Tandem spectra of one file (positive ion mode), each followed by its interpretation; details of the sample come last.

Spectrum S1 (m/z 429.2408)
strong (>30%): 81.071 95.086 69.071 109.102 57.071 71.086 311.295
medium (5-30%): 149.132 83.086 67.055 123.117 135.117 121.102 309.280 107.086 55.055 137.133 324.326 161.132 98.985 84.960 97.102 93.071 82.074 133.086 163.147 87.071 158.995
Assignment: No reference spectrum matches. Formula: undetermined. Low-mass fragments fit 137.133 C10H17+, 123.117 C9H15+, 121.102 C9H13+, 109.102 C8H13+, 107.086 C8H11+, 97.102 C7H13+, 95.086 C7H11+, 93.071 C7H9+, 83.086 C6H11+, 81.071 C6H9+, 71.086 C5H11+, 69.071 C5H9+, 67.055 C5H7+. Retention time: 44.8 min.

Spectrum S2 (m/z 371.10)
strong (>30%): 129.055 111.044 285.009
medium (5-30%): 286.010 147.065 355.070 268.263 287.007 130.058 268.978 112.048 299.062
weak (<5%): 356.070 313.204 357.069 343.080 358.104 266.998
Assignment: Likely siloxane background ion. This scan alone may not settle the call. Confidence 0.91. Retention time: 44.8 min.

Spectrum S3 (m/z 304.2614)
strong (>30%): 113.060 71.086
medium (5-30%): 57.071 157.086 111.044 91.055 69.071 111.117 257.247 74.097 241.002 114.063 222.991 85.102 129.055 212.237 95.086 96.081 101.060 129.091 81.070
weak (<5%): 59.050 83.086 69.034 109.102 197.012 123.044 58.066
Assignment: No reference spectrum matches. Formula: undetermined. Low-mass fragments fit 129.091 C7H13O2+, 111.117 C8H15+, 101.060 C5H9O2+, 96.081 C6H10N+, 95.086 C7H11+, 91.055 C7H7+, 85.102 C6H13+, 81.070 C6H9+, 74.097 C4H12N+, 71.086 C5H11+, 69.071 C5H9+, 57.071 C4H9+. Retention time: 44.8 min.

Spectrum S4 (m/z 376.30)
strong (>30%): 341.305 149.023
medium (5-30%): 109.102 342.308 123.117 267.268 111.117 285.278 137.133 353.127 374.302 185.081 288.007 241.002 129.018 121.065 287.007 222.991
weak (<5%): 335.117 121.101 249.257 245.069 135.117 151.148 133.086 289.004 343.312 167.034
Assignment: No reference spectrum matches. Formula: undetermined. Low-mass fragments fit 137.133 C10H17+, 123.117 C9H15+, 121.065 C8H9O+, 111.117 C8H15+, 109.102 C8H13+. Retention time: 44.8 min.

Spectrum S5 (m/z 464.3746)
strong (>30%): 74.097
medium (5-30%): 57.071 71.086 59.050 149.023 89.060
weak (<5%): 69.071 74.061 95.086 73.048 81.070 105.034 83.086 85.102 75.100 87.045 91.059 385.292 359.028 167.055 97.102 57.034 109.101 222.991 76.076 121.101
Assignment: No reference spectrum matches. Formula: undetermined. Low-mass fragments fit 89.060 C4H9O2+, 74.097 C4H12N+, 71.086 C5H11+, 59.050 C3H7O+, 57.071 C4H9+. Retention time: 44.8 min.

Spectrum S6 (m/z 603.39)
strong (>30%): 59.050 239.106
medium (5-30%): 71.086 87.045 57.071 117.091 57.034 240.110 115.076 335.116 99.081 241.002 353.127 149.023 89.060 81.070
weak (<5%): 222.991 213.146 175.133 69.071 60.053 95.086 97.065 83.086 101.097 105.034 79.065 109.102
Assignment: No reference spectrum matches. Formula: undetermined. Low-mass fragments fit 117.091 C6H13O2+, 115.076 C6H11O2+, 99.081 C6H11O+, 89.060 C4H9O2+, 87.045 C4H7O2+, 81.070 C6H9+, 71.086 C5H11+, 59.050 C3H7O+, 57.071 C4H9+, 57.034 C3H5O+. Retention time: 44.8 min.

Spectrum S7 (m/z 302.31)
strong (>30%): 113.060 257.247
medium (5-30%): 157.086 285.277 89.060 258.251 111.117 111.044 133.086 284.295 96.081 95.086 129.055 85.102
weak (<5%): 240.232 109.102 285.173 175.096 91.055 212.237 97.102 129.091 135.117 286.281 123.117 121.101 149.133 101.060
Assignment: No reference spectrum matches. Formula: undetermined. Low-mass fragments fit 96.081 C6H10N+, 95.086 C7H11+, 89.060 C4H9O2+, 85.102 C6H13+. Retention time: 44.8 min.

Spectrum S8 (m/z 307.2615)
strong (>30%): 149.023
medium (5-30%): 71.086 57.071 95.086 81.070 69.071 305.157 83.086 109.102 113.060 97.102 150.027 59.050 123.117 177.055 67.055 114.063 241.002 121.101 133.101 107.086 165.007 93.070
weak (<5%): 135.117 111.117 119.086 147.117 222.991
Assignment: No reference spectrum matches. Formula: undetermined. Low-mass fragments fit 133.101 C10H13+, 123.117 C9H15+, 121.101 C9H13+, 113.060 C6H9O2+, 107.086 C8H11+, 97.102 C7H13+, 95.086 C7H11+, 93.070 C7H9+, 83.086 C6H11+, 81.070 C6H9+, 71.086 C5H11+, 69.071 C5H9+, 67.055 C5H7+, 59.050 C3H7O+, 57.071 C4H9+. Retention time: 44.8 min.

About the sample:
Organism or sample type: Theonella swinhoei
Mass spectrometer: Q Exactive
Preparation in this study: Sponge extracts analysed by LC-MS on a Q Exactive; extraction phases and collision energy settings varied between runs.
Project: Theonella swinhoei (white chemotype)
